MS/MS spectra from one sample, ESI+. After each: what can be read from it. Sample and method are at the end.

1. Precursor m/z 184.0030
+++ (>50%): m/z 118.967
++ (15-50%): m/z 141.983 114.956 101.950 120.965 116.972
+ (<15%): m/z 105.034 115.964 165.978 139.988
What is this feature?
Likely inorganic or metal-containing ion. Confidence 0.80. tR 52.5 min.

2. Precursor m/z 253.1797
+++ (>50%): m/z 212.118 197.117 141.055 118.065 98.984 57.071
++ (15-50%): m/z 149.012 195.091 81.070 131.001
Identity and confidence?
Likely formula C15H24O3 ([M+H]+, ion C15H25O3+). Much of the strong signal is not assigned to this ion. tR 52.4 min.

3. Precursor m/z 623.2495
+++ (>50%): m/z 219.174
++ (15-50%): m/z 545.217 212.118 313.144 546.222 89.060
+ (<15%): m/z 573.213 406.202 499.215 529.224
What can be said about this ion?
Best ion formula, uncertain: C35H35N4O7+. Confidence 0.51. tR 52.1 min.
Fragment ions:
212.118 = C13H14N3+
219.174 = C15H23O+
406.202 = C25H28NO4+
529.224 = C33H29N4O3+ loss of C2H6O4
545.217 = C33H29N4O4+ loss of C2H6O3
573.213 = C34H29N4O5+ loss of CH6O2

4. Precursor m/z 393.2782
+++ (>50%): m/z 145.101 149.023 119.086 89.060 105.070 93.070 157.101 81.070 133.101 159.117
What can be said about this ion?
Best ion formula, uncertain: C27H37O2+. Confidence 0.51. tR 52.4 min.
Fragment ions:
81.070 = C6H9+
93.070 = C7H9+
105.070 = C8H9+
119.086 = C9H11+
133.101 = C10H13+
145.101 = C11H13+
157.101 = C12H13+
159.117 = C12H15+
Chance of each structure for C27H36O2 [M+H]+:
3-hydroxy-10'-apo-alpha-carotenal, CC(C=CC=O)=CC=CC=C(C)C=CC=C(C)C=CC1C(C)=CC(O)CC1(C)C: 0.37
not listed: 0.63

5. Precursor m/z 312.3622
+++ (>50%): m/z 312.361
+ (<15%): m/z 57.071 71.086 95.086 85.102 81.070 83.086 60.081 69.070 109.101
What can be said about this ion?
Best ion formula, uncertain: C21H46N+. tR 52.1 min.

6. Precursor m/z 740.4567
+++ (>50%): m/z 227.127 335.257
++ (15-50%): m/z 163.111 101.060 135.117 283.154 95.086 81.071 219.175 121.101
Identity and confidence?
Best ion formula, uncertain: C39H66NO12+. Confidence 0.64. tR 52.3 min.
Fragment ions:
81.071 = C6H9+
95.086 = C7H11+
101.060 = C5H9O2+
121.101 = C9H13+
135.117 = C10H15+
163.111 = C11H15O+
219.175 = C15H23O+
227.127 = C12H19O4+
283.154 = C15H23O5+
335.257 = C21H35O3+

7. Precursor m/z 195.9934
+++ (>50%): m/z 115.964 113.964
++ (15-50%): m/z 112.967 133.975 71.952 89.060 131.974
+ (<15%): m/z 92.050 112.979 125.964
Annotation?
Likely inorganic or metal-containing ion. Confidence 0.80. tR 52.4 min.

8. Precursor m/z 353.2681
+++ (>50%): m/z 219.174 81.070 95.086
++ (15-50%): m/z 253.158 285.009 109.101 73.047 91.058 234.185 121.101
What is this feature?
A weak lead: MG 18:3, C21H36O4, [M+H]+. Confidence 0.59. tR 52.3 min.
Fragment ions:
81.070 = C6H9+
95.086 = C7H11+
109.101 = C8H13+
121.101 = C9H13+
219.174 = C15H23O+

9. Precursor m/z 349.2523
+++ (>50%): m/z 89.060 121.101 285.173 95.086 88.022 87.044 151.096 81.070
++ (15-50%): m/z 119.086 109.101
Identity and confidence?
Fragments with one fitting formula: 121.101 C9H13+, 119.086 C9H11+, 109.101 C8H13+, 95.086 C7H11+, 89.060 C4H9O2+, 87.044 C4H7O2+, 81.070 C6H9+. tR 52.6 min.

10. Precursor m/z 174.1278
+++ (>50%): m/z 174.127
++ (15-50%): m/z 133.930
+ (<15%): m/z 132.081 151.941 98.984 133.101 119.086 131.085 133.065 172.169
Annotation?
Composition C12H16N+; not identified further. This scan alone may not settle the call. tR 52.5 min.

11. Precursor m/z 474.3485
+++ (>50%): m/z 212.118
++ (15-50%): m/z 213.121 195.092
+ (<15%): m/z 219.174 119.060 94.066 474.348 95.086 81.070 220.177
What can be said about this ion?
Fragments with one fitting formula: 119.060 C7H7N2+, 94.066 C6H8N+. tR 52.5 min.

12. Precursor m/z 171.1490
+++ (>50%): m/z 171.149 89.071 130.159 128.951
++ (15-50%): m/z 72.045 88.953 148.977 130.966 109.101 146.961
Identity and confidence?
Likely formula C9H18N2O ([M+H]+, ion C9H19N2O+). tR 52.1 min.

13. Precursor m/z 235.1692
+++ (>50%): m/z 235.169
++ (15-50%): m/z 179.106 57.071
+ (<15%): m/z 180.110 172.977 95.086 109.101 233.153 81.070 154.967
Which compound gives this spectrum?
Tentatively 3,5-Ditert-butyl-4-hydroxybenzaldehyde, CC(C)(C)c1cc(C=O)cc(C(C)(C)C)c1O or a related isomer (C15H22O2, [M+H]+). Confidence 0.55. tR 52.5 min.
Fragment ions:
57.071 = C4H9+
81.070 = C6H9+
95.086 = C7H11+
109.101 = C8H13+
179.106 = C11H15O2+ loss of C4H8
235.169 = C15H23O2+ precursor
Chance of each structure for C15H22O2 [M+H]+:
3,5-Ditert-butyl-4-hydroxybenzaldehyde, CC(C)(C)c1cc(C=O)cc(C(C)(C)C)c1O: 0.42
3,5-Di-tert-butylsalicylaldehyde, CC(C)(C)c1cc(C=O)c(O)c(C(C)(C)C)c1: 0.06
not listed: 0.52

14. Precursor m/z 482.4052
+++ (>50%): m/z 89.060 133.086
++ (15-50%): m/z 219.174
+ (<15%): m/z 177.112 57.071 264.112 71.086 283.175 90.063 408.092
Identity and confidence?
Likely formula C25H52O7 ([M+NH4]+, ion C25H56NO7+). Class: Organooxygen compounds. Confidence 0.85. tR 52.3 min.
Fragment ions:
57.071 = C4H9+
71.086 = C5H11+
219.174 = C15H23O+
283.175 = C12H27O7+
Chance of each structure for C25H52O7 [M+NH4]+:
CCCCCCCCCCCCCOCCOCCOCCOCCOCCOCCO: 0.14
CCCCCCCCCCCC(C)OCCOCCOCCOCCOCCOCCO (in silico): 0.08
not listed: 0.78

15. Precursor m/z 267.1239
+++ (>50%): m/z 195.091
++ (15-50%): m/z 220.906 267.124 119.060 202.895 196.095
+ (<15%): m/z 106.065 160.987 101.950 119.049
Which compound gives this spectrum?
Formula candidates: C15H15N4O+ (45% of fragment height). If right, neutral C15H14N4O, [M+H]+. Assuming C15H15N4O+: peaks explained: 195.091 C13H11N2+, 119.060 C7H7N2+, 119.049 C8H7O+, 106.065 C7H8N+. tR 52.3 min.

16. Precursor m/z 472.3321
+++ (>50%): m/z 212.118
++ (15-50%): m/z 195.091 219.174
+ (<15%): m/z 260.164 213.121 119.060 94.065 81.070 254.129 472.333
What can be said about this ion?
Best ion formula, uncertain: C31H42N3O+. Confidence 0.65. tR 52.3 min.
Fragment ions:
81.070 = C6H9+
94.065 = C6H8N+
119.060 = C7H7N2+
195.091 = C13H11N2+
212.118 = C13H14N3+
219.174 = C15H23O+
254.129 = C15H16N3O+
472.333 = C31H42N3O+ precursor

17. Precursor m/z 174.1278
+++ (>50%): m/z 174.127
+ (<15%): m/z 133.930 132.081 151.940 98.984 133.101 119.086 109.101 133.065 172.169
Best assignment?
Composition C12H16N+; not identified further. This scan alone may not settle the call. tR 52.1 min.

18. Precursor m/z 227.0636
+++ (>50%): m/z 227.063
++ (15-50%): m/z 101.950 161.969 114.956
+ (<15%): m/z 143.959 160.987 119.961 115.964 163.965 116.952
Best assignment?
No annotation. tR 52.1 min.

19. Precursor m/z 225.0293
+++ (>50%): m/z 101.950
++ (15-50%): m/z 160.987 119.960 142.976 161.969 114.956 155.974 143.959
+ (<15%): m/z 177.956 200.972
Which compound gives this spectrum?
Likely inorganic or metal-containing ion. Confidence 0.80. tR 52.1 min.

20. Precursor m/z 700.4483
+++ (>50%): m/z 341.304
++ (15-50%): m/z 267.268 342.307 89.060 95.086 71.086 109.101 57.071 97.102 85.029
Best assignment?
Fragments with one fitting formula: 109.101 C8H13+, 97.102 C7H13+, 95.086 C7H11+, 89.060 C4H9O2+, 85.029 C4H5O2+, 71.086 C5H11+. tR 52.1 min.

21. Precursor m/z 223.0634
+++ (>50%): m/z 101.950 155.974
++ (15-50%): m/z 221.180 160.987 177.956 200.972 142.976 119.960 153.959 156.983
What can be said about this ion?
Reads as iron adduct ion (FeC8H18NONa+). Confidence 0.94. tR 52.4 min.

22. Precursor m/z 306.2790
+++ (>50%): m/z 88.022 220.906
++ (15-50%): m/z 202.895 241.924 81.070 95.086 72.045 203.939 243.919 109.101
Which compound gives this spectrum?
Best ion formula, uncertain: C20H36NO+. This spectrum alone may not be enough to confirm it. Much of the strong signal is not assigned to this ion. tR 52.3 min.

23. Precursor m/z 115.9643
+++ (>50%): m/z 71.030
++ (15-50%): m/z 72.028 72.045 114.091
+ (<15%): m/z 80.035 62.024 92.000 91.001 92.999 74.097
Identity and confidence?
Not annotated. tR 52.5 min.

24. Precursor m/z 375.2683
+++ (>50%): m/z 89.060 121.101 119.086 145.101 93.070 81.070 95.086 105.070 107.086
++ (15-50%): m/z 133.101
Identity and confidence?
Best ion formula, uncertain: C27H35O+. Confidence 0.74. tR 52.3 min.
Fragment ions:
81.070 = C6H9+
93.070 = C7H9+
95.086 = C7H11+
105.070 = C8H9+
107.086 = C8H11+
119.086 = C9H11+
121.101 = C9H13+
133.101 = C10H13+
145.101 = C11H13+
Chance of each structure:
3-hydroxy-10'-apo-alpha-carotenal, CC(C=CC=O)=CC=CC=C(C)C=CC=C(C)C=CC1C(C)=CC(O)CC1(C)C as [M+H-H2O]+: 0.13
CC(C=CC=O)=CC=CC=C(C)C=CC=C(C)C=CC1C(C)=CC=CC1(C)C as [M+H]+ (in silico): 0.09
not listed: 0.78

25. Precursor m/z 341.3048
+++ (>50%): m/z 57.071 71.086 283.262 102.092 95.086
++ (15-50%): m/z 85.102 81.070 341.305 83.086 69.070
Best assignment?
Fragments with one fitting formula: 102.092 C5H12NO+, 95.086 C7H11+, 85.102 C6H13+, 83.086 C6H11+, 81.070 C6H9+, 71.086 C5H11+, 69.070 C5H9+. tR 52.1 min.

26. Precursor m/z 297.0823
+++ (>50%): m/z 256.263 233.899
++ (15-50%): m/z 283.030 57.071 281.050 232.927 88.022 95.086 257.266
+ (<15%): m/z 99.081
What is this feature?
Fragments with one fitting formula: 95.086 C7H11+. tR 52.2 min.

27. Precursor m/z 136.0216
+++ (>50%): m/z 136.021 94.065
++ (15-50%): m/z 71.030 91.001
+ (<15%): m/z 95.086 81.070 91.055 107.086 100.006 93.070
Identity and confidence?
Best ion formula, uncertain: C7H6NS+. This spectrum alone may not be enough to confirm it. Much of the strong signal is not assigned to this ion. tR 52.6 min.

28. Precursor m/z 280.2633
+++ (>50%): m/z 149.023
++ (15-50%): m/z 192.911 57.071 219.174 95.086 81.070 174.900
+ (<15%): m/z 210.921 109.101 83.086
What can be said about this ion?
Likely formula C18H30O ([M+NH4]+, ion C18H34NO+). Much of the strong signal is not assigned to this ion. tR 52.4 min.

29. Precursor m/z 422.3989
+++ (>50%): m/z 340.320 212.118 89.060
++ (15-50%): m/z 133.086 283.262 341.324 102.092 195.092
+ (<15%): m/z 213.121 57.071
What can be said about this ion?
Best ion formula, uncertain: C27H52NO2+. tR 52.4 min.

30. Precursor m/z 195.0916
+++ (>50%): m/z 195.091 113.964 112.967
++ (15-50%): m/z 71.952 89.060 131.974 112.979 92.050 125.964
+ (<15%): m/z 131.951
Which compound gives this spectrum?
Likely inorganic or metal-containing ion. Confidence 0.80. tR 52.4 min.

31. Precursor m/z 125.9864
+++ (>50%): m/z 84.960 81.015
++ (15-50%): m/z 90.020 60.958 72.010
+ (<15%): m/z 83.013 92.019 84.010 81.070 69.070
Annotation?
No confident match or formula. tR 52.4 min.

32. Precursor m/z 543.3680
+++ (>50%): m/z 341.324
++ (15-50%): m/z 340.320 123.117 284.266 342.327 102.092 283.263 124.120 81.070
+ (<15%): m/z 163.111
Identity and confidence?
Fragments with one fitting formula: 123.117 C9H15+, 102.092 C5H12NO+, 81.070 C6H9+. tR 52.3 min.

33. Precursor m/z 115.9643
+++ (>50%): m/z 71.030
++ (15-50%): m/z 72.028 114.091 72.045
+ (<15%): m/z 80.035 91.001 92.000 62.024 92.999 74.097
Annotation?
Not annotated. tR 52.0 min.

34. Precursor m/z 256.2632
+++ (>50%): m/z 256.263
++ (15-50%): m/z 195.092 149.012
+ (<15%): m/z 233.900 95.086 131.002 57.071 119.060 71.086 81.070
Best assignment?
Likely formula C16H33NO ([M+H]+, ion C16H34NO+). tR 52.2 min.

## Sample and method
Sample origin: Nelumbo nucifera
Mass spectrometer: Q Exactive
Study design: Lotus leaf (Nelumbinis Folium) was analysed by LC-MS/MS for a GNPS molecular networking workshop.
Method: Q Exactive
Material: leaf
Data set: Workshop molecular network
MassIVE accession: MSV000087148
